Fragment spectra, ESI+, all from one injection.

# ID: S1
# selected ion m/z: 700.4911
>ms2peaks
120.926, 59
145.962, 5 = CH2NNaO4P+
163.975, 100 = C3H3NO5P+
177.993, 7
239.216, 6
401.197, 9
523.469, 34
524.470, 14
525.477, 5
537.484, 79
538.490, 20
539.488, 7
545.450, 29
546.457, 9
559.468, 41 = C34H64NaO4+
560.465, 20
643.433, 24 = C33H65NaO8P+
644.441, 7
657.449, 33 = C34H67NaO8P+
658.448, 17
700.488, 55 = C36H72NNaO8P+ (precursor)
$$$$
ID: C36H72NNaO8P+; most likely C36H72NO8P as [M+Na]+. No structure assigned. Likely class: Glycerophospholipids. Elutes at 553 s.
Candidates for C36H72NO8P [M+Na]+, with the chance of each: CCCCCCCCCCCCCCC(=O)OCC(COP(=O)(O)OCCNC)OC(=O)CCCCCCCCCCCCCC (0.15); CCCCCCCCCCCCCCCC(=O)OCC(COP(=O)(O)OCCNC)OC(=O)CCCCCCCCCCCCC (0.11); CCCCCCCCCCCCCCCC(=O)OC(COC(=O)CCCCCCCCCCCCC)COP(=O)(O)OCCNC (0.07); something else (0.67)

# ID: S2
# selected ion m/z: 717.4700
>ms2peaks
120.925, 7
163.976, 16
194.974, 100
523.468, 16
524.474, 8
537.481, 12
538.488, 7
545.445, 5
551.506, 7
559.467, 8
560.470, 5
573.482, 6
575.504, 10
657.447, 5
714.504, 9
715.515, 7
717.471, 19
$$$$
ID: Best ion formula, uncertain: C36H71NaO10P+. Elutes at 390 s.

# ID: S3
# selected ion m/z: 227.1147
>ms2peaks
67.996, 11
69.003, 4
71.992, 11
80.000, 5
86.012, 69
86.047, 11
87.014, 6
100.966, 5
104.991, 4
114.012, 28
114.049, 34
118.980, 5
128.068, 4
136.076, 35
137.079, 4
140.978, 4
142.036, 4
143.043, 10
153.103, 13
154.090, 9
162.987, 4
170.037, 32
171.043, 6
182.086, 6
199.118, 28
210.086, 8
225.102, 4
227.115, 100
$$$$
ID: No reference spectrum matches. Formula: undetermined. Neutral losses: NH3 to 210.086, CO to 199.118. By mass alone: 153.103 C8H13N2O+. Elutes at 136 s.

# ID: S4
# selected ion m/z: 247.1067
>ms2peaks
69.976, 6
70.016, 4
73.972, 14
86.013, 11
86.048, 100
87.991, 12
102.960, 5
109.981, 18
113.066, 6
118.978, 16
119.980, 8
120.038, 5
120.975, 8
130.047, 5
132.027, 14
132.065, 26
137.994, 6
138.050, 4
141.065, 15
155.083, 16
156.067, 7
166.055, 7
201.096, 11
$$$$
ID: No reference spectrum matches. Candidate ion formulas, none certain: C13H15N2O3+ (35% of fragment height). By mass alone: 132.065 C5H10NO3+. Elutes at 39 s.

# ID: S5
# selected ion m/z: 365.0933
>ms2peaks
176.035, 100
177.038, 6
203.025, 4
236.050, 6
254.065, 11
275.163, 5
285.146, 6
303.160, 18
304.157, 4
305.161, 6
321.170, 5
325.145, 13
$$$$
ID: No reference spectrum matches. Candidate ion formulas, none certain: C15H17N4O5S+ (54% of fragment height). Elutes at 19 s.

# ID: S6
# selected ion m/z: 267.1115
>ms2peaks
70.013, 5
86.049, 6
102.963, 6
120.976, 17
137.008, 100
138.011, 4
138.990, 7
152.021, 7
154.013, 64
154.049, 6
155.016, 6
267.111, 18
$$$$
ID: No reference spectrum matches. Candidate ion formulas, none certain: C11H15N4O4+ (64% of fragment height). Elutes at 24 s.

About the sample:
Organism: Xenorhabdus hominickii
Instrument: impact HD
Preparation in this study: Culture extracts by C18 SPE, resuspended in 80% methanol with amitriptyline standard; UltiMate 3000 UPLC, Kinetex C18 column (50x2.1 mm), Maxis Q-TOF, ESI positive, 5-100% acetonitrile gradient.
Medium: DSMZ medium 514
Setting: growth temperature 30 C
Strain: DSM 17903
Extract: water
Study: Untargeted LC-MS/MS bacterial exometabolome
